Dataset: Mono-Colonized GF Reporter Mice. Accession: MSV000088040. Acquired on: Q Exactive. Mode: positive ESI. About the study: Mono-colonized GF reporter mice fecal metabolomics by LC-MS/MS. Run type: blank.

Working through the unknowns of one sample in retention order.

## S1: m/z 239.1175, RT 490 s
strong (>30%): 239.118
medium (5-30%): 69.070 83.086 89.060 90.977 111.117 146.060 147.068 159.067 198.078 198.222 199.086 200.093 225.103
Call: Ion formula probably C15H15N2O+. This scan alone may not settle the call.

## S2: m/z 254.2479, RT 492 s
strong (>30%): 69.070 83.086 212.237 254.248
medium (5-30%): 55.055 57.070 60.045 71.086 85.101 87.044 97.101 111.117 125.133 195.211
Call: Losses from the precursor: C2H2O to 212.237. Assigned ions: 212.237 C14H30N+, 83.086 C6H11+, 69.070 C5H9+. Likely formula C16H31NO ([M+H]+, ion C16H32NO+). Confidence 0.81.

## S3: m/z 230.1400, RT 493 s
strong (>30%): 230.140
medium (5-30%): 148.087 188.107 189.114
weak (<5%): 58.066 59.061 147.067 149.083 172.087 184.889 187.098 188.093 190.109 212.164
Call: Losses from the precursor: C3H6 to 188.093. Fragment formulas: 189.114 C10H13N4+, 172.087 C10H10N3+, 148.087 C8H10N3+. Ion formula probably C12H16N5+. Confidence 0.67.

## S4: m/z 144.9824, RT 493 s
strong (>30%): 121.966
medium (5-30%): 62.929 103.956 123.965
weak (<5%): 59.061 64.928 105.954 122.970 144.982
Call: Reads as inorganic or metal-containing ion. Confidence 0.80.

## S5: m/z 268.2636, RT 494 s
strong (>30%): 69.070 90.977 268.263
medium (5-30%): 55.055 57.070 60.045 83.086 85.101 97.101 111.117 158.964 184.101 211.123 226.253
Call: Losses from the precursor: C2H2O to 226.253. Ion formula probably C17H34NO+.

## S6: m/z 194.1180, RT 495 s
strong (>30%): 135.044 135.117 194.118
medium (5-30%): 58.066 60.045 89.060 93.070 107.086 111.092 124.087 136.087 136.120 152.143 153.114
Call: Losses from the precursor: C3H9N to 135.044. Ion formula probably C11H16NO2+. This scan alone may not settle the call. Confidence 0.78.
Possible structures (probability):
  (3-carboxyphenyl)methyl-trimethylazanium, C[N+](C)(C)Cc1cccc(C(=O)O)c1 as [M]+ 24%
  (4-carboxyphenyl)methyl-trimethylazanium, C[N+](C)(C)Cc1ccc(C(=O)O)cc1 as [M]+ 13%
  1,3-Benzodioxolylbutanamine, CCC(N)Cc1ccc2c(c1)OCO2 as [M+H]+ 5%
  none of these 58%

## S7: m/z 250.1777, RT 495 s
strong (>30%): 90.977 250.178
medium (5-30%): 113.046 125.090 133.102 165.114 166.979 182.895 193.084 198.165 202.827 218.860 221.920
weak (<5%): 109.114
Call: Ion formula probably C13H25NNaO2+. This ion alone may not settle the call. Some main peaks are unassigned, so the spectrum may be mixed.

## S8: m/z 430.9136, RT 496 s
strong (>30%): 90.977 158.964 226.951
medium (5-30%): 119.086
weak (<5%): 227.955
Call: Likely salt cluster ion: C6H6O12Na7+. Confidence 0.84.

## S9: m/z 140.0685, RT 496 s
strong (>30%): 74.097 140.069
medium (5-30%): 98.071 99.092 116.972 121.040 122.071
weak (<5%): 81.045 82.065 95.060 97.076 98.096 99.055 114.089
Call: Fragments with one fitting formula: 99.055 C4H7N2O+, 98.071 C4H8N3+, 95.060 C5H7N2+.

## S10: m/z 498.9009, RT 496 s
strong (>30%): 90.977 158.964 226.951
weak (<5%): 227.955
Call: Likely salt cluster ion: C7H3O10F6Na6+. Confidence 0.96.

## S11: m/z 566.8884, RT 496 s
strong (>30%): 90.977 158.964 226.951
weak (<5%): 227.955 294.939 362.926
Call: Reads as inorganic or metal-containing ion. Confidence 0.80.

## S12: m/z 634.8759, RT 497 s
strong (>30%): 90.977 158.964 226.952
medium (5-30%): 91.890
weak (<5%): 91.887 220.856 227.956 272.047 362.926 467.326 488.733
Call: Reads as inorganic or metal-containing ion. Confidence 0.80.

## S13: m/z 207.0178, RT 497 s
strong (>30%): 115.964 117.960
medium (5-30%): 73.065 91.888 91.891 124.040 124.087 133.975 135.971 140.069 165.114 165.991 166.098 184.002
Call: Reads as inorganic or metal-containing ion. This scan alone may not settle the call. Confidence 0.78.

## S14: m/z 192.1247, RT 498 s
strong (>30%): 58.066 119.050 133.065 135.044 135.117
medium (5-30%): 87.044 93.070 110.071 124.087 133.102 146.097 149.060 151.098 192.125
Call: Composition C9H14N5+; not identified further. This scan alone may not settle the call. Some main peaks are unassigned, so the spectrum may be mixed.

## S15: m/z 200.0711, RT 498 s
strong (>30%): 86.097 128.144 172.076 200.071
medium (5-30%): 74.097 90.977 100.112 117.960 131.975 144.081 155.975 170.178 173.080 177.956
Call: Losses from the precursor: CO to 172.076. Ion formula probably C12H10NO2+. The call may need more than this one scan. Some main peaks are unassigned, so the spectrum may be mixed.
